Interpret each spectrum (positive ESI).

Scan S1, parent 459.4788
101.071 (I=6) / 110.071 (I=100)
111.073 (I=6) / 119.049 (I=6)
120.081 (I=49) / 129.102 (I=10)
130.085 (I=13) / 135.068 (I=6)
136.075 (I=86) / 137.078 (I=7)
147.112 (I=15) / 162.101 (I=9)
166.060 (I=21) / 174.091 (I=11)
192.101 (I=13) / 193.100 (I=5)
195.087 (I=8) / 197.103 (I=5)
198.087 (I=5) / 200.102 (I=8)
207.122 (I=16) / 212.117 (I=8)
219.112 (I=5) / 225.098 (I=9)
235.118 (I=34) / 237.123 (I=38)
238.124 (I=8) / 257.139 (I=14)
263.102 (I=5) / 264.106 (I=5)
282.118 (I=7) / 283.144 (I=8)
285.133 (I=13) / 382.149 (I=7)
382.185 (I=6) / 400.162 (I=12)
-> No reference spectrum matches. No formula scored well. By mass alone: 147.112 C6H15N2O2+, 120.081 C8H10N+, 101.071 C4H9N2O+. Commonly read as 120.081 (phenylalanine immonium), though other structures fit. Elutes at 249 s.

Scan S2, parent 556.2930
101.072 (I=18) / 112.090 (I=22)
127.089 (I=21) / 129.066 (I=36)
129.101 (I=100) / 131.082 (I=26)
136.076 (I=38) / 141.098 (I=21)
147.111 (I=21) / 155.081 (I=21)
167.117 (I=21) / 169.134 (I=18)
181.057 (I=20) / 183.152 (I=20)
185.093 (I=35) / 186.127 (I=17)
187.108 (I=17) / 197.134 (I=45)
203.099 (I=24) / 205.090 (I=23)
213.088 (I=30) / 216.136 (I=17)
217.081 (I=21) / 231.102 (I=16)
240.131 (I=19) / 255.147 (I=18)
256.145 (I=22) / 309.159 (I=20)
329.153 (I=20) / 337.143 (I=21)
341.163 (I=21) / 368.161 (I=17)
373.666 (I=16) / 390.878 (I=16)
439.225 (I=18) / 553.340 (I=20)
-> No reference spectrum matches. No formula scored well. By mass alone: 169.134 C9H17N2O+, 101.072 C4H9N2O+. Elutes at 218 s.

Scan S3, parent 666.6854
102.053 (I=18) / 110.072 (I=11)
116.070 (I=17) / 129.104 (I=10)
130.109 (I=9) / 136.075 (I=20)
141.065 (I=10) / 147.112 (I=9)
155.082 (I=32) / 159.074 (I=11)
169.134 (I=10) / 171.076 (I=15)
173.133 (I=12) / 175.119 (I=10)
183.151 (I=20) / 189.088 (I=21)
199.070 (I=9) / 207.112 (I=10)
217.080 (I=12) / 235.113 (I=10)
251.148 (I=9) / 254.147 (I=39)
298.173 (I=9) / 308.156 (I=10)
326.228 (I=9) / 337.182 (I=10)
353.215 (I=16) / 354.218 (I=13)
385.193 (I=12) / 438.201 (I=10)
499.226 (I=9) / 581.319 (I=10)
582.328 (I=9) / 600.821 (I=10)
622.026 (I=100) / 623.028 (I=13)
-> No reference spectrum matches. No formula scored well. By mass alone: 173.133 C13H17+, 116.070 C5H10NO2+. Elutes at 235 s.

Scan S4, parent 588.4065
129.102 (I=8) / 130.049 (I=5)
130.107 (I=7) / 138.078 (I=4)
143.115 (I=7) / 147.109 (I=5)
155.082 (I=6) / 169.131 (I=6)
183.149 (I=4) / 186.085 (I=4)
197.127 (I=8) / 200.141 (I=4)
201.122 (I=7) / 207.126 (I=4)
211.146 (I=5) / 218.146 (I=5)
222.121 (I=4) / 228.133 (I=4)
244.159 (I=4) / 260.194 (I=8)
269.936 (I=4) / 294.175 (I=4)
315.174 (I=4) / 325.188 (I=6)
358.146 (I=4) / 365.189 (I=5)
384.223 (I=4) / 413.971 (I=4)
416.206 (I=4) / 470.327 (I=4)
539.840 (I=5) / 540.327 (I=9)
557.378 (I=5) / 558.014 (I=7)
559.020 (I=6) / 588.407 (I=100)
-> Ion C30H55N5NaO5+, likely [M+Na]+ of C30H55N5O5; structure open. This ion alone may not settle the call. Elutes at 251 s.
Peak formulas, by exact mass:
588.407 = C30H55N5NaO5+ precursor
294.175 = C10H24N5O5+
200.141 = C12H19NNa+
183.149 = C10H19N2O+
169.131 = C7H18N2NaO+
130.049 = C5H8NO3+

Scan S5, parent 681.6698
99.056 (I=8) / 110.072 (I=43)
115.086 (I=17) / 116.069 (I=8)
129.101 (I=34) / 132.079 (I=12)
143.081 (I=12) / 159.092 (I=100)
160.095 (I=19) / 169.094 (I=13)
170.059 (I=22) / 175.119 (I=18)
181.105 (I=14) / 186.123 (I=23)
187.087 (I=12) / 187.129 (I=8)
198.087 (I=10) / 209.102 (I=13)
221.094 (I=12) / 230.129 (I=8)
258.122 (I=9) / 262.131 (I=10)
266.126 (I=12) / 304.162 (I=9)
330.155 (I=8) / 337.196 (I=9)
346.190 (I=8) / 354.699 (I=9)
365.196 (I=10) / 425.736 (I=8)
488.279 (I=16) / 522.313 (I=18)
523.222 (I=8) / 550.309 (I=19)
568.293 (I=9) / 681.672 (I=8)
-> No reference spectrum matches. No formula scored well. By mass alone: 116.069 C5H10NO2+, 115.086 C5H11N2O+, 99.056 C4H7N2O+. Elutes at 221 s.

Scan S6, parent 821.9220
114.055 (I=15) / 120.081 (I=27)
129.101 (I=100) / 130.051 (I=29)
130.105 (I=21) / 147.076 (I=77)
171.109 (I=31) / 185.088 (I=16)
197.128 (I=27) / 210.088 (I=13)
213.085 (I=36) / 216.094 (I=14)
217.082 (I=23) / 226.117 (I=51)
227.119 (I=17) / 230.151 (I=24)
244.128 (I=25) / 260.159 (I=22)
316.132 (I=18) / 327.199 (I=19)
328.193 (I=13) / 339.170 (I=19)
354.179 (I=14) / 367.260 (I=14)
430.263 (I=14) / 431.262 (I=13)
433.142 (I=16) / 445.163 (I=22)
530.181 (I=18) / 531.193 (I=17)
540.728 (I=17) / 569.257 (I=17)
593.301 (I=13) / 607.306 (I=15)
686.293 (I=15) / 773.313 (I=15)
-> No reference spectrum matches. No formula scored well. By mass alone: 120.081 C8H10N+, 114.055 C5H8NO2+. Commonly read as 120.081 (phenylalanine immonium), though other structures fit. Elutes at 231 s.

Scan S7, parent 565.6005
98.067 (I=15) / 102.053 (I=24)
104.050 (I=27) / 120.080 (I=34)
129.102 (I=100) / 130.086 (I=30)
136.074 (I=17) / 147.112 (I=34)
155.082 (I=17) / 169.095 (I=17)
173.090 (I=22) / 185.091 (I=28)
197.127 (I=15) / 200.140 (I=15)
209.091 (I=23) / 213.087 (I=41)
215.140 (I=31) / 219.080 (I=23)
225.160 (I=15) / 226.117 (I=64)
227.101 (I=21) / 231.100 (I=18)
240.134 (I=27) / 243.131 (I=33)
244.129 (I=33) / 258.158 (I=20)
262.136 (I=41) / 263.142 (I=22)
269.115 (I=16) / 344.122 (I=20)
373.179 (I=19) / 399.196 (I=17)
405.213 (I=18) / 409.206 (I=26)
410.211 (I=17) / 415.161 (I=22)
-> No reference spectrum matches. No formula scored well. By mass alone: 147.112 C6H15N2O2+, 104.050 C7H6N+. Elutes at 236 s.

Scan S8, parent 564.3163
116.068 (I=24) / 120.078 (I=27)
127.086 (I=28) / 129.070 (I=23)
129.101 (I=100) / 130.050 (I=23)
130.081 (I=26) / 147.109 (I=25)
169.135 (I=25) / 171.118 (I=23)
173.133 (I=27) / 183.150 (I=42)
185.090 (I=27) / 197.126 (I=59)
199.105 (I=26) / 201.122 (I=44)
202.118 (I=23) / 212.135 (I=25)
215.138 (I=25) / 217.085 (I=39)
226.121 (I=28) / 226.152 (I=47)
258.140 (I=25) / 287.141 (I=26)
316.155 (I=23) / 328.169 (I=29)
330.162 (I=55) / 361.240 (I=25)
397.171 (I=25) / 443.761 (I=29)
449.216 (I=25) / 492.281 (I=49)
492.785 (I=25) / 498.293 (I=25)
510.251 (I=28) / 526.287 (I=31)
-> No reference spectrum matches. No formula scored well. Mass differences fit C8H13NO5 to 361.240. By mass alone: 173.133 C13H17+, 130.050 C5H8NO3+, 129.070 C10H9+. Elutes at 232 s.

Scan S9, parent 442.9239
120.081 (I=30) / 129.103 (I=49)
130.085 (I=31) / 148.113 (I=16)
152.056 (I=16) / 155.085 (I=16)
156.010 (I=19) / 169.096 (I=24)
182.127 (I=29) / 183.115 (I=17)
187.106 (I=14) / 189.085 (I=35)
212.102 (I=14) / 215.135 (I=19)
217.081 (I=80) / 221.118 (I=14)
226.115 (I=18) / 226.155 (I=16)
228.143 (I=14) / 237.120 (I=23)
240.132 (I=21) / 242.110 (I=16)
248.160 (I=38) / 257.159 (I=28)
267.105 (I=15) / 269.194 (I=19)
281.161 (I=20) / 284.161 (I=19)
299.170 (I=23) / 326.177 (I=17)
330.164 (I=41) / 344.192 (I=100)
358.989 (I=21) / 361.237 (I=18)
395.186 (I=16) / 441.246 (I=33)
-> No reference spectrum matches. No formula scored well. By mass alone: 155.085 C12H11+, 120.081 C8H10N+. Commonly read as 120.081 (phenylalanine immonium), though other structures fit. Elutes at 216 s.

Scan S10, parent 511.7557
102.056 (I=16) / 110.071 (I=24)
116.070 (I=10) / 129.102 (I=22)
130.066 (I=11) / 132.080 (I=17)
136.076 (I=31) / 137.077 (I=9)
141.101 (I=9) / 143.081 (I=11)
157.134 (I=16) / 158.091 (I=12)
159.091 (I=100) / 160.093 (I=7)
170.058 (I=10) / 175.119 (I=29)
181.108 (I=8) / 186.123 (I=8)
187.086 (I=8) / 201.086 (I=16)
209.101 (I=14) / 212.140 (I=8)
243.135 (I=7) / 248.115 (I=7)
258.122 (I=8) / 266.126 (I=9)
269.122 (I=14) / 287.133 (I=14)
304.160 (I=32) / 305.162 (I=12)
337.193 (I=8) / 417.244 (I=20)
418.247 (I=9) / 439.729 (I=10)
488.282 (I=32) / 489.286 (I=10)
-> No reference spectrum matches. No formula scored well. By mass alone: 130.066 C9H8N+, 116.070 C5H10NO2+, 102.056 C4H8NO2+. Elutes at 222 s.

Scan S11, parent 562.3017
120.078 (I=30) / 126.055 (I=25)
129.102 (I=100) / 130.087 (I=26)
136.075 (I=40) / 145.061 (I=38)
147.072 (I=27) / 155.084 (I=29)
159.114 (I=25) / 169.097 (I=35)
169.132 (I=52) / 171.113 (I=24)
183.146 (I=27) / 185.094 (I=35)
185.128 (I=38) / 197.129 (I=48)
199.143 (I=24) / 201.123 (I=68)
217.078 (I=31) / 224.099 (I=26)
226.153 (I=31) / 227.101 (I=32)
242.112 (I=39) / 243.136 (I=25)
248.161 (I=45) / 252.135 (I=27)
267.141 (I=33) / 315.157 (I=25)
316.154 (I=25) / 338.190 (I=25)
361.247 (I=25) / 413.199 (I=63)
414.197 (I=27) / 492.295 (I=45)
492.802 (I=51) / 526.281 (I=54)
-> Ion formula probably C24H44N5O10+. This spectrum alone may not be enough to confirm it. Elutes at 232 s.
Chance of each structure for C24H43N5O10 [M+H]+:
CC(=O)N(O)CCCCCNC(=O)CCC(=O)N(O)CCCCCNC(=O)CCC(=O)N(O)CCCC(=O)O (in silico) (13%)
not listed (87%)
Peak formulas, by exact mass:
414.197 = C17H28N5O7+
361.247 = C21H33N2O3+
338.190 = C13H28N3O7+
315.157 = C14H23N2O6+
252.135 = C12H18N3O3+
248.161 = C10H22N3O4+
242.112 = C10H16N3O4+
227.101 = C10H15N2O4+
226.153 = C11H20N3O2+
224.099 = C5H14N5O5+
201.123 = C9H17N2O3+
199.143 = C10H19N2O2+
197.129 = C10H17N2O2+
185.128 = C9H17N2O2+
171.113 = C8H15N2O2+
169.132 = C9H17N2O+
169.097 = C8H13N2O2+
155.084 = C12H11+
145.061 = C5H9N2O3+
136.075 = C8H10NO+
130.087 = C6H12NO2+
126.055 = C6H8NO2+

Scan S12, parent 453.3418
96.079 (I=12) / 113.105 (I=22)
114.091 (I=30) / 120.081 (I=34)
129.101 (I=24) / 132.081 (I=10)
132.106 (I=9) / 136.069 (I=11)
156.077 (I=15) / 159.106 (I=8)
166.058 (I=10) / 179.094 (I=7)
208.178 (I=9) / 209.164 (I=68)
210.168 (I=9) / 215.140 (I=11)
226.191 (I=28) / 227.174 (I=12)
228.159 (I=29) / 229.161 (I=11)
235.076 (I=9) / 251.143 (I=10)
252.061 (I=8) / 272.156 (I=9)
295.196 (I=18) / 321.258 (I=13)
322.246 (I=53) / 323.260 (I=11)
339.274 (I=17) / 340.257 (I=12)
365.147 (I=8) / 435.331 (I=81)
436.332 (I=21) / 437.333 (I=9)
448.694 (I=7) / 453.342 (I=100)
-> The ion is C24H45N4O4+. This scan alone may not settle the call. Elutes at 224 s.
Peak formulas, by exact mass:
453.342 = C24H45N4O4+ precursor
435.331 = C24H43N4O3+
340.257 = C18H34N3O3+
339.274 = C18H35N4O2+
322.246 = C18H32N3O2+
235.076 = C16H11O2+
228.159 = C12H22NO3+
227.174 = C12H23N2O2+
226.191 = C12H24N3O+
215.140 = C10H19N2O3+
209.164 = C12H21N2O+
156.077 = C6H10N3O2+
132.081 = C9H10N+
120.081 = C8H10N+
114.091 = C6H12NO+

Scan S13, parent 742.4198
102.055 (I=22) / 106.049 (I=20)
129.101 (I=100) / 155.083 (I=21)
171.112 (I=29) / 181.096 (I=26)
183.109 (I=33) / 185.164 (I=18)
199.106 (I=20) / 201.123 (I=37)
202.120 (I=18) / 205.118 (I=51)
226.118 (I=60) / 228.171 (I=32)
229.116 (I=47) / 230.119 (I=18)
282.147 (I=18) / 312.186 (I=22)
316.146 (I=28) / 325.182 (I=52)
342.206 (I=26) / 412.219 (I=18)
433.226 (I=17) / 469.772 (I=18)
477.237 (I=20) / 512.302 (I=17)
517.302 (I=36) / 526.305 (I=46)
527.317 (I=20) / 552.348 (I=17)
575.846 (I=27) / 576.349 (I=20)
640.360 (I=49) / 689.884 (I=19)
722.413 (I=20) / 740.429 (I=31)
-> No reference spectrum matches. No formula scored well. Mass differences fit HF to 722.413. By mass alone: 106.049 C3H8NO3+, 102.055 C4H8NO2+. Elutes at 251 s.

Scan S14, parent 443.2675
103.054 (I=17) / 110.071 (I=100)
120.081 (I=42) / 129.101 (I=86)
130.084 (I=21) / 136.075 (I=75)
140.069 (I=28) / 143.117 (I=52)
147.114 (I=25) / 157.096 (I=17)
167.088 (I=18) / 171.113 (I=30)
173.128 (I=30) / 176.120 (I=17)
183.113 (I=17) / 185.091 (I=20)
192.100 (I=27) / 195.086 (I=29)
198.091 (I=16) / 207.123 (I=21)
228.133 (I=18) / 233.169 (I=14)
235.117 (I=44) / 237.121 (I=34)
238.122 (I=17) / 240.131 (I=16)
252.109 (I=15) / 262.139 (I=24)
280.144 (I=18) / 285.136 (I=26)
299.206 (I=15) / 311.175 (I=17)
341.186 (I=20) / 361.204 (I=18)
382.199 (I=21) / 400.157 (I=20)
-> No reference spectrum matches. No formula scored well. By mass alone: 120.081 C8H10N+, 103.054 C8H7+. Commonly read as 120.081 (phenylalanine immonium), though other structures fit. Elutes at 223 s.

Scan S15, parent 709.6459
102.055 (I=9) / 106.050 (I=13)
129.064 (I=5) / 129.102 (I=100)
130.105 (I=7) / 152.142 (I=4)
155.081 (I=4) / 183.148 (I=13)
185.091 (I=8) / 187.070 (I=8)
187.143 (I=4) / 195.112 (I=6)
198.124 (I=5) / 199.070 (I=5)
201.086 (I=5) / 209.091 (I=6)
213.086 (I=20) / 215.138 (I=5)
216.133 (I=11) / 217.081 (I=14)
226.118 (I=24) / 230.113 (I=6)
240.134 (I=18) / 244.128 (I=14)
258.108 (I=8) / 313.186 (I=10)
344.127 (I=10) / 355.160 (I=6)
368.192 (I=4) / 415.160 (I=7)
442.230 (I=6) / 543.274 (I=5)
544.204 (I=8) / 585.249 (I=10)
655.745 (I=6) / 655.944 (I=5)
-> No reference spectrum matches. No formula scored well. By mass alone: 106.050 C3H8NO3+, 102.055 C4H8NO2+. Elutes at 217 s.

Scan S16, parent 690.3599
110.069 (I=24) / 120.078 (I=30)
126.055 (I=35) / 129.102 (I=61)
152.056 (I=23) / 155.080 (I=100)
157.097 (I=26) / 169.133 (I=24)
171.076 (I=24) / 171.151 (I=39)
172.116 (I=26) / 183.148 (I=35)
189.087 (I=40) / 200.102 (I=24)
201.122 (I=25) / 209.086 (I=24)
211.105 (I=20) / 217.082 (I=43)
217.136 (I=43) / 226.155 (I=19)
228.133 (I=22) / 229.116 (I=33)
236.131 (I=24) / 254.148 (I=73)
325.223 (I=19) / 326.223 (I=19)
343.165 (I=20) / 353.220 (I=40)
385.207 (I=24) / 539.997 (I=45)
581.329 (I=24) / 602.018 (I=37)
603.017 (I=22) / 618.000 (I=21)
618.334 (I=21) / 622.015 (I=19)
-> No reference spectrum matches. No formula scored well. Elutes at 239 s.

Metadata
Source: Homo sapiens
Instrument: maXis
Material: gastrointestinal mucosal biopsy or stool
Method: aqueous extract, maXis
Project: Human dataset
Accession: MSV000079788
